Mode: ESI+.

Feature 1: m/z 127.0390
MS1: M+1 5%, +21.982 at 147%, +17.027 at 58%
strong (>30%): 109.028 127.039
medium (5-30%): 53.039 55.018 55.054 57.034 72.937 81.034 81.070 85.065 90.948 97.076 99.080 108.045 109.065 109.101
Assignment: Ion formula C6H7O3+; adduct and structure open. Eluted at 486 s. Energy setting: 25.

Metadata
Species: Homo sapiens
Mass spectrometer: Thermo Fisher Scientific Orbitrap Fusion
Extract: methanol
Clinical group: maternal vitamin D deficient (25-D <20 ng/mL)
Material: infant stool
This injection: sample source: Infant Stool MS Ionization; vitamin d status: Low; chromatography: Reversed phase; Phenomenex Luna C18 (100 mm x 1 mm, 3-micron, 100 angstrom Pore)
Project: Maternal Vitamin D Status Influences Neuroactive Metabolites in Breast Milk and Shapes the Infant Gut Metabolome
